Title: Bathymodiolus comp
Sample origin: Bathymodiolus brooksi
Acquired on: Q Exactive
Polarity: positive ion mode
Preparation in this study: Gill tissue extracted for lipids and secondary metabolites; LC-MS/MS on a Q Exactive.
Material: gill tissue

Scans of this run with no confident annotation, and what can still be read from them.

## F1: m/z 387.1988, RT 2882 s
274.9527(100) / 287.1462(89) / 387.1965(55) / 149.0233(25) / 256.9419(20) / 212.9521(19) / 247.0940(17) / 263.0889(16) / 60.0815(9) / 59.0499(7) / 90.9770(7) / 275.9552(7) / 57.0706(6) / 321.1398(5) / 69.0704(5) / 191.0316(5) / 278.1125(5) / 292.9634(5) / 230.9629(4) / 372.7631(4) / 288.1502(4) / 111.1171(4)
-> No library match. Formula: undetermined. Low-mass fragments fit 149.0233 C8H5O3+, 69.0704 C5H9+.

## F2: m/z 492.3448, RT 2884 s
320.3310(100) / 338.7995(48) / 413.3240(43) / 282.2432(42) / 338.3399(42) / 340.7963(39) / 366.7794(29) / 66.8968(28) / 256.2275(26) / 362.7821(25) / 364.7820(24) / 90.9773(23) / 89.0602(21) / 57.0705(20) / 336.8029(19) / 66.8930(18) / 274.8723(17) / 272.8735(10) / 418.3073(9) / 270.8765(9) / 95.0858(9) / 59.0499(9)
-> Ion formula C25H51NO6P+; adduct and structure open. A better scan would help confirm this.

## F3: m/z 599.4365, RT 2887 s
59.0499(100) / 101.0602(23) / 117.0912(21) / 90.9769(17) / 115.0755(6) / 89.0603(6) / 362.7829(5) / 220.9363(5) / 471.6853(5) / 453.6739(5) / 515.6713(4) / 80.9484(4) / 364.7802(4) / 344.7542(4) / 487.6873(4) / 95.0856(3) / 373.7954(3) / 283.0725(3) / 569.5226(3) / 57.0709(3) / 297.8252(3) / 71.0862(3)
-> [M+H]+ of C30H62O11; a weak lead is PPG (10), CC(O)COC(C)COC(C)COC(C)COC(C)COC(C)COC(C)COC(C)COC(C)COC(C)CO or something close to it. This ion alone may not settle the call. (p = 0.56)

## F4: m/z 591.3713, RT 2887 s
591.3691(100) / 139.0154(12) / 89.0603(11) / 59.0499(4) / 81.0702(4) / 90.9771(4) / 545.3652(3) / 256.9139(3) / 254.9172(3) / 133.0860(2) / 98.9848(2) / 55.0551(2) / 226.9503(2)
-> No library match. Formula: undetermined. Low-mass fragments fit 133.0860 C6H13O3+, 89.0603 C4H9O2+, 81.0702 C6H9+.

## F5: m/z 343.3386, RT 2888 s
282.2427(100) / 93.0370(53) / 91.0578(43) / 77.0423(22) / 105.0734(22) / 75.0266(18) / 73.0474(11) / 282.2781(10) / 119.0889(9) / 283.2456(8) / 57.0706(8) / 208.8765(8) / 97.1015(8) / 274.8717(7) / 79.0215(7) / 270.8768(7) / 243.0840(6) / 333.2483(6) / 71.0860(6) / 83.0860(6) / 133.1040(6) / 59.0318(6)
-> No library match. Formula: undetermined. Low-mass fragments fit 97.1015 C7H13+, 83.0860 C6H11+, 71.0860 C5H11+.

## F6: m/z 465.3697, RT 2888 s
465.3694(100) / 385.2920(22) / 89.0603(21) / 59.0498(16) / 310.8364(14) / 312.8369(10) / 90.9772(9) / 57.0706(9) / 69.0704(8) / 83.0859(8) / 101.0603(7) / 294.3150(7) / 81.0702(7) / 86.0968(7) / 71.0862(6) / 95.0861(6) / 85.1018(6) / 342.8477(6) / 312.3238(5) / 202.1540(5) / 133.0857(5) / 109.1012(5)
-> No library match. Formula: undetermined. Low-mass fragments fit 89.0603 C4H9O2+, 69.0704 C5H9+, 59.0498 C3H7O+.

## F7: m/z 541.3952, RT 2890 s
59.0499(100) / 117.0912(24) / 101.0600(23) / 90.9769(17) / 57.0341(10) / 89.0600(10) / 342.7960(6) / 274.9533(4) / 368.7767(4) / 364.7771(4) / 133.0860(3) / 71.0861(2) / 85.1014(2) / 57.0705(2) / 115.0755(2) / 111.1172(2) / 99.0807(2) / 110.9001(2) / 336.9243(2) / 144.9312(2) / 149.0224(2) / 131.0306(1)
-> Main product ions: 117.0912 C6H13O2+, 101.0600 C5H9O2+, 59.0499 C3H7O+. [M+H]+ of C27H56O10; best candidate, uncertain: PPG (9), CC(O)COC(C)COC(C)COC(C)COC(C)COC(C)COC(C)COC(C)COC(C)CO. Class: Organooxygen compounds. (p = 0.63).
Possible structures for C27H56O10 [M+H]+ (probability): 0.63 PPG (9), CC(O)COC(C)COC(C)COC(C)COC(C)COC(C)COC(C)COC(C)COC(C)CO; 0.37 none of these

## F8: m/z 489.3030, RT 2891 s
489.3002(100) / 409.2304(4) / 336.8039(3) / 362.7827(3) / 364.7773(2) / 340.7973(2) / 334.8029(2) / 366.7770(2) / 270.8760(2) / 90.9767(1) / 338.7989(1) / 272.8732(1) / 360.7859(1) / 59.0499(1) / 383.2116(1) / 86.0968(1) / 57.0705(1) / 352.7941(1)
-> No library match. Formula: undetermined. Low-mass fragments fit 86.0968 C5H12N+, 57.0705 C4H9+.

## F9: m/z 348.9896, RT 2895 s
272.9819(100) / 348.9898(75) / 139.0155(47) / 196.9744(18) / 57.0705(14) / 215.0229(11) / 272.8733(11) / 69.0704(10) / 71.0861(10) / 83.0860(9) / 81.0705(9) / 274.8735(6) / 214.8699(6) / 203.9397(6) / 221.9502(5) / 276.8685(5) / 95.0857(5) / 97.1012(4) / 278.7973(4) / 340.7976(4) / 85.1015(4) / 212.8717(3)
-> Fragment formulas: 272.9819 C6H13Cl2NaO4P+, 71.0861 C5H11+, 69.0704 C5H9+, 57.0705 C4H9+. Likely Tris(1-chloro-2-propyl)phosphate, CC(CCl)OP(=O)(OC(C)CCl)OC(C)CCl or a close isomer (C9H18Cl3O4P, [M+Na]+). Class: Organic phosphoric acids and derivatives. (p = 0.77).
Possible structures for C9H18Cl3O4P [M+Na]+ (probability): 0.30 Tris(1-chloro-2-propyl)phosphate, CC(CCl)OP(=O)(OC(C)CCl)OC(C)CCl; 0.05 Tris(3-chloropropyl) phosphate, O=P(OCCCCl)(OCCCCl)OCCCCl; 0.04 bis(1-chloropropan-2-yl) 2-chloropropyl phosphate, CC(Cl)COP(=O)(OC(C)CCl)OC(C)CCl; 0.03 Tris(2-chloropropyl) phosphate, CC(Cl)COP(=O)(OCC(C)Cl)OCC(C)Cl; 0.58 none of these

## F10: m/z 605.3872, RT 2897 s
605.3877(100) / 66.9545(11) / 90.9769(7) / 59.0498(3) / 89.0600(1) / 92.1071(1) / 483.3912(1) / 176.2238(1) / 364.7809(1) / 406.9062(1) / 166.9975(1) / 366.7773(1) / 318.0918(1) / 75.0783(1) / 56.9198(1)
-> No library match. Formula: undetermined. Low-mass fragments fit 89.0600 C4H9O2+, 59.0498 C3H7O+.

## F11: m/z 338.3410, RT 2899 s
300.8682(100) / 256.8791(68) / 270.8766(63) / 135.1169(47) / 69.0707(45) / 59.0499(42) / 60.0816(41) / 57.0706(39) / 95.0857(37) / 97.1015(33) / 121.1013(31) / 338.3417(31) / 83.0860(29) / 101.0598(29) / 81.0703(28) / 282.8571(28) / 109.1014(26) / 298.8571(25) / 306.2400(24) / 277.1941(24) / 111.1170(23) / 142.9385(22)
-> Fragments: 135.1169 C10H15+, 95.0857 C7H11+, 69.0707 C5H9+, 60.0816 C3H10N+, 59.0499 C3H7O+, 57.0706 C4H9+. Ion formula C22H44NO+; adduct and structure open. (p = 0.99)

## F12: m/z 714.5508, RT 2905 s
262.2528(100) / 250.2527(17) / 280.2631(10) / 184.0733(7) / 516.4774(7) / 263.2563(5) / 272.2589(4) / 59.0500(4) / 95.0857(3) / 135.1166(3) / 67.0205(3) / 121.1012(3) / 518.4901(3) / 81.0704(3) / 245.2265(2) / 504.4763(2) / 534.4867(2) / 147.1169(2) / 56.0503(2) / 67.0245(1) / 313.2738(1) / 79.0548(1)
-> Main product ions: 516.4774 C34H62NO2+, 262.2528 C18H32N+, 250.2527 C17H32N+. Likely the lipid HexCer 34:2;O3 (C40H75NO9, [M+H]+). (p = 0.72)

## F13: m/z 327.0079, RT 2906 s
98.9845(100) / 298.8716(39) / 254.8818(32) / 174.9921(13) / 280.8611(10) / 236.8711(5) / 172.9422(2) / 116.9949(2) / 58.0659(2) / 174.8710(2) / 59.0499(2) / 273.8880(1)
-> Best ion formula, uncertain: C9H19Cl3O4P+. Class: Organic phosphoric acids and derivatives. (p = 0.66).
Possible structures for C9H18Cl3O4P [M+H]+ (probability): 0.22 Tris(1-chloro-2-propyl)phosphate, CC(CCl)OP(=O)(OC(C)CCl)OC(C)CCl; 0.78 none of these

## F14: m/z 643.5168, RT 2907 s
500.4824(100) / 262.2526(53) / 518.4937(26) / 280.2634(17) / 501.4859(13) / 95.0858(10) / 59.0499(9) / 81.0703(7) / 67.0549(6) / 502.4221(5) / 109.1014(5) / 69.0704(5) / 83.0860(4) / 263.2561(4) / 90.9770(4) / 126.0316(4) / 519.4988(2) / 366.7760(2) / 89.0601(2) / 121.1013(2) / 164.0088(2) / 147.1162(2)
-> [M+H]+ of C36H71N2O5P; a weak lead is CCCCCCCCCC=CCCC=CC(O)C(COP(=O)(O)CCN)NC(=O)CCCCCCCCCCCCCCC or something close to it. Class: Sphingolipids. (p = 0.52).
Possible structures for C36H71N2O5P [M+H]+ (probability): 0.38 CCCCCCCCCC=CCCC=CC(O)C(COP(=O)(O)CCN)NC(=O)CCCCCCCCCCCCCCC; 0.62 none of these

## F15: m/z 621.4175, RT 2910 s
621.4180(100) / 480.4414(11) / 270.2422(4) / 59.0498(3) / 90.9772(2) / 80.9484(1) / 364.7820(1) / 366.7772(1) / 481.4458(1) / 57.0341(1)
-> Ion formula C30H62NaO11+; adduct and structure open. This ion alone may not settle the call.

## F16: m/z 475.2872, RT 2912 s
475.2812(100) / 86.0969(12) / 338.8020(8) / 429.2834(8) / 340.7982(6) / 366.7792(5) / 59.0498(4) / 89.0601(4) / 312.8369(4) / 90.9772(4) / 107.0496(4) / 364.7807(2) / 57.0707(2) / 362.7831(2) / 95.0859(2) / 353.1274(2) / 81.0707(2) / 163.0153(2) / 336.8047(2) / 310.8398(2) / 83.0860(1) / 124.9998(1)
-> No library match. Formula: undetermined. Mass differences fit CH2O2 to 429.2834. Low-mass fragments fit 89.0601 C4H9O2+, 86.0969 C5H12N+, 59.0498 C3H7O+.

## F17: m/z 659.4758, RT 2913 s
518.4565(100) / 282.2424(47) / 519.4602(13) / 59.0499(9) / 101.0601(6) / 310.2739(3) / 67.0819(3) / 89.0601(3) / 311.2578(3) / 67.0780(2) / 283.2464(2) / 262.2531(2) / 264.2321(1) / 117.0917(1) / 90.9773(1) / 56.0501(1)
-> Fragment formulas: 518.4565 C33H60NO3+, 59.0499 C3H7O+. Likely the lipid PE-Cer 33:3;O3 (C35H67N2O7P, [M+H]+). (p = 0.74)

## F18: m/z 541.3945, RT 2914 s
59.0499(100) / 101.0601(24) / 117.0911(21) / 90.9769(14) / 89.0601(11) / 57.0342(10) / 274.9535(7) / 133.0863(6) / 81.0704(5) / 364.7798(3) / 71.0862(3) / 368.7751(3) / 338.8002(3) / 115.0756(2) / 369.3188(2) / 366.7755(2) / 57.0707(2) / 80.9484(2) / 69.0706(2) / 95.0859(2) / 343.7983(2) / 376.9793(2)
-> Assigned ions: 117.0911 C6H13O2+, 101.0601 C5H9O2+, 59.0499 C3H7O+. [M+H]+ of C27H56O10; best candidate, uncertain: PPG (9), CC(O)COC(C)COC(C)COC(C)COC(C)COC(C)COC(C)COC(C)COC(C)CO. (p = 0.62).
Possible structures for C27H56O10 [M+H]+ (probability): 0.62 PPG (9), CC(O)COC(C)COC(C)COC(C)COC(C)COC(C)COC(C)COC(C)COC(C)CO; 0.38 none of these

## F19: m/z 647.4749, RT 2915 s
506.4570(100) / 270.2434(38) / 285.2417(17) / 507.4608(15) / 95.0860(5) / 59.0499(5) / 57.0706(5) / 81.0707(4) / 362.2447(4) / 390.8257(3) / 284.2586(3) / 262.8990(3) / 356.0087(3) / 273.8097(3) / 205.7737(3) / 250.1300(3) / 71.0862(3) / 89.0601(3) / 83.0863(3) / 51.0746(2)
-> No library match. Formula: undetermined. Mass differences fit C2H8NO4P to 506.4570. Low-mass fragments fit 95.0860 C7H11+.

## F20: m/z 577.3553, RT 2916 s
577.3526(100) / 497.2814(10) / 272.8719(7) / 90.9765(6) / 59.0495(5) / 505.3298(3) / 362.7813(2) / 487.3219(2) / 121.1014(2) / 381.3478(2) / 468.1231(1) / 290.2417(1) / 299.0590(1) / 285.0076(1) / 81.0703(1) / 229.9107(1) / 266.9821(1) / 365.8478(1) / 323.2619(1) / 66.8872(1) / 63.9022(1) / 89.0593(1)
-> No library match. Formula: undetermined. Low-mass fragments fit 121.1014 C9H13+, 81.0703 C6H9+, 59.0495 C3H7O+.

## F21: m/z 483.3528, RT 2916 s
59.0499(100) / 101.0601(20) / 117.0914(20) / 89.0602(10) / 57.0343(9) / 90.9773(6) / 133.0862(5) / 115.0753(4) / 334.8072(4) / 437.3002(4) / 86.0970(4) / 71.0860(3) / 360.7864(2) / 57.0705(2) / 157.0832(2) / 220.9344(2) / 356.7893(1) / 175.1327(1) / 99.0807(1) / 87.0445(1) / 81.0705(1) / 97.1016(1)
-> Assigned ions: 101.0601 C5H9O2+, 59.0499 C3H7O+. Likely PPG (8), CC(O)COC(C)COC(C)COC(C)COC(C)COC(C)COC(C)COC(C)CO or a close isomer (C24H50O9, [M+H]+). Class: Organooxygen compounds. (p = 0.88).
Possible structures for C24H50O9 [M+H]+ (probability): 0.21 PPG (8), CC(O)COC(C)COC(C)COC(C)COC(C)COC(C)COC(C)COC(C)CO; 0.12 CC(O)COC(C)COC(C)COC(C)COCC(C)OCC(C)OCC(C)OCC(C)O; 0.67 none of these

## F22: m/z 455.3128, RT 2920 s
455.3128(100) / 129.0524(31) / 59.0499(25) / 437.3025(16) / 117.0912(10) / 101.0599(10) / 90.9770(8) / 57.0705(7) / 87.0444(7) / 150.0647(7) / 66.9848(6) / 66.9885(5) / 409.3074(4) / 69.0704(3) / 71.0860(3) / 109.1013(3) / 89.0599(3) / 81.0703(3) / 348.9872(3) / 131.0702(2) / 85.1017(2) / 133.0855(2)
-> Best ion formula, uncertain: C27H44NaO4+. This ion alone may not settle the call. (p = 0.90)
